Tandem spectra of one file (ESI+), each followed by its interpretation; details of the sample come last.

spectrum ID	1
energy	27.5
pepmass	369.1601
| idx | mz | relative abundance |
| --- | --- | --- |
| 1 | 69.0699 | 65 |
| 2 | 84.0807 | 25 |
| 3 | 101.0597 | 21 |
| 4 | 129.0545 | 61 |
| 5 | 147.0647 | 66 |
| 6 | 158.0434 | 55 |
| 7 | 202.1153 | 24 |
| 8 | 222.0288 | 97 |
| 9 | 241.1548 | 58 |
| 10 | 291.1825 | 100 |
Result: Composition C16H30KN2O3S+; not identified further. Another ion of the same compound would help confirm this. Observed at 2.2 min.

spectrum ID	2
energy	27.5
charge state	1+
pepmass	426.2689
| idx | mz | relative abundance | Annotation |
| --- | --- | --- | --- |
| 1 | 132.0766 | 5 |  |
| 2 | 154.0586 | 5 |  |
| 3 | 159.0277 | 6 | C6H7O5+ |
| 4 | 170.0325 | 4 |  |
| 5 | 215.1275 | 100 | C11H19O4+ |
| 6 | 259.1538 | 10 |  |
| 7 | 303.1795 | 6 |  |
| 8 | 391.2317 | 7 | C19H35O8+ (H2O + NH3 lost) |
Result: C19H40NO9+; most likely C19H36O9 as [M+NH4]+. No structure assigned. (p = 0.88). Observed at 2.3 min.
Candidates for C19H36O9 [M+NH4]+, with the chance of each: O=C(O)CCCCCCCC(=O)OCCOCCOCCOCCOCCO (in silico), p=0.16; other, p=0.84

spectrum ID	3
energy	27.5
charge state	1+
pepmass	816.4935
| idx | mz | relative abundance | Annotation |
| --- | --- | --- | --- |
| 1 | 89.0595 | 11 | C4H9O2+ |
| 2 | 215.1273 | 100 | C11H19O4+ |
| 3 | 259.1538 | 14 | C13H23O5+ |
| 4 | 303.1786 | 12 | C15H27O6+ |
Result: Best ion formula, uncertain: C38H74NO17+. (p = 0.66). Observed at 2.3 min.
Candidates for C38H70O17 [M+NH4]+, with the chance of each: O=C(O)CCCCCCCC(=O)OCCOCCOCCOCCOCCOCCOCCOCCOCCOCCOC(=O)CCCCCCCC(=O)O (in silico), p=0.20; other, p=0.80

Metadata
Acquired on: Thermo Q Exactive Orbitrap
Run type: pooled QC
Method: positive mode
This injection: treatment: Control Diet; genotype: CHCHD10 S55L Het; sample source: Heart
Data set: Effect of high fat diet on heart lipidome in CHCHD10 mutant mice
